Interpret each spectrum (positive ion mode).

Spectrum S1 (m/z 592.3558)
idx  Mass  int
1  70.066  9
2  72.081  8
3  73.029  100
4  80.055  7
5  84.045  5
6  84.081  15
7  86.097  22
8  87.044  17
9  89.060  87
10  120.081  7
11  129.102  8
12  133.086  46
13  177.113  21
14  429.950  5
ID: Fragments with one fitting formula: 133.086 C6H13O3+, 129.102 C6H13N2O+, 120.081 C8H10N+, 89.060 C4H9O2+, 87.044 C4H7O2+, 86.097 C5H12N+, 84.081 C5H10N+, 84.045 C4H6NO+, 73.029 C3H5O2+, 72.081 C4H10N+, 70.066 C4H8N+. Often a marker: 133.086 (polyethylene glycol unit), 89.060 (polyethylene glycol unit), 86.097 (leucine or isoleucine immonium); isomers are possible. RT 2.0 min.

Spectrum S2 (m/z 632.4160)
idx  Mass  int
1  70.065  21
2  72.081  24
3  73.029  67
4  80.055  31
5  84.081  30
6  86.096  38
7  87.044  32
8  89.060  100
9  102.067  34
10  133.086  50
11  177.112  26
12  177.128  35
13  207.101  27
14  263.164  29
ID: Tentative formulas, best first: C36H58NO8+ (88% of fragment height). If C36H58NO8+: fragment formulas: 263.164 C16H23O3+, 207.101 C12H15O3+, 177.128 C12H17O+, 87.044 C4H7O2+, 86.096 C5H12N+, 84.081 C5H10N+, 73.029 C3H5O2+, 72.081 C4H10N+, 70.065 C4H8N+. RT 2.1 min.

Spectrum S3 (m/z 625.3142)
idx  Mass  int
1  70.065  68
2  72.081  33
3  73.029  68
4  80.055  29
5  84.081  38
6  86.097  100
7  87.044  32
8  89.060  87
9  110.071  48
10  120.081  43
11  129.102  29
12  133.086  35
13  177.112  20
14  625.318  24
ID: Fragments with one fitting formula: 133.086 C6H13O3+, 129.102 C6H13N2O+, 120.081 C8H10N+, 110.071 C5H8N3+, 89.060 C4H9O2+, 87.044 C4H7O2+, 86.097 C5H12N+, 84.081 C5H10N+, 73.029 C3H5O2+, 72.081 C4H10N+, 70.065 C4H8N+. Often a marker: 133.086 (polyethylene glycol unit), 120.081 (phenylalanine immonium), 110.071 (histidine immonium); isomers are possible. RT 2.1 min.

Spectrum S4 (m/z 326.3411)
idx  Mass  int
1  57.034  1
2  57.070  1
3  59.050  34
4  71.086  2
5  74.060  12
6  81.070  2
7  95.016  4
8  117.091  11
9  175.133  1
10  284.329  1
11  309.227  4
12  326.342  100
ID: Tentative composition C21H44NO+. Estimated probability 0.63. RT 2.1 min.
Assigned peaks: 326.342 C21H44NO+ precursor; 81.070 C6H9+; 74.060 C3H8NO+; 71.086 C5H11+; 59.050 C3H7O+; 57.070 C4H9+; 57.034 C3H5O+

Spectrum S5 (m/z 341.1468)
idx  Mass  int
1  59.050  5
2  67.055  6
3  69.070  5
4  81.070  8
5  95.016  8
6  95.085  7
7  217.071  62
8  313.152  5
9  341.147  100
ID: C17H22N2NaO4+; most likely C17H22N2O4 as [M+Na]+. No structure assigned. Another ion of the same compound would help confirm this. Estimated probability 0.89. RT 2.1 min.
Assigned peaks: 341.147 C17H22N2NaO4+ precursor; 313.152 C16H22N2NaO3+ loss of CO; 217.071 C10H12NNaO3+•; 95.085 C7H11+; 81.070 C6H9+; 69.070 C5H9+; 67.055 C5H7+; 59.050 C3H7O+

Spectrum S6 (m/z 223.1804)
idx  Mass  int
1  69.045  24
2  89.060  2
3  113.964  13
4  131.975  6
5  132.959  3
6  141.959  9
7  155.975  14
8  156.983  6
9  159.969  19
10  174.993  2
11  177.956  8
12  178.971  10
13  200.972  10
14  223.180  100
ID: Likely inorganic or metal-containing ion. Estimated probability 0.80. RT 2.1 min.

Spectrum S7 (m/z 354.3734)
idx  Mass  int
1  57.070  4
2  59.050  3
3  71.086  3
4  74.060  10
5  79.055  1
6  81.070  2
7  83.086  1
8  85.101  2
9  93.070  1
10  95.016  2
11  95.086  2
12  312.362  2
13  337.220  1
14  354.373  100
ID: Losses from the precursor: C2H2O to 312.362. Tentative formulas, best first: C23H48NO+ (87% of fragment height). If right, neutral C23H47NO, [M+H]+. If C23H48NO+: peaks explained: 312.362 C21H46N+, 95.086 C7H11+, 93.070 C7H9+, 85.101 C6H13+, 83.086 C6H11+, 81.070 C6H9+, 79.055 C6H7+, 74.060 C3H8NO+, 71.086 C5H11+, 59.050 C3H7O+, 57.070 C4H9+. RT 2.1 min.

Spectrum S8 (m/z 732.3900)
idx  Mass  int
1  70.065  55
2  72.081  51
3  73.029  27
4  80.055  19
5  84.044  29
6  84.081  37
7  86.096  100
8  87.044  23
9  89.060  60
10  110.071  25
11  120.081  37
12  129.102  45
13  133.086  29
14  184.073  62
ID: Fragments with one fitting formula: 133.086 C6H13O3+, 129.102 C6H13N2O+, 120.081 C8H10N+, 110.071 C5H8N3+, 89.060 C4H9O2+, 87.044 C4H7O2+, 86.096 C5H12N+, 84.081 C5H10N+, 84.044 C4H6NO+, 73.029 C3H5O2+, 72.081 C4H10N+, 70.065 C4H8N+. Often a marker: 133.086 (polyethylene glycol unit), 120.081 (phenylalanine immonium), 110.071 (histidine immonium); isomers are possible. RT 2.1 min.

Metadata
Mass spectrometer: Q Exactive
Method: Kinetex 1.3 um C18
Run type: blank
Dataset: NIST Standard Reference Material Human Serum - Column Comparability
Tags: GNPS, NIST, Serum, Chromatography
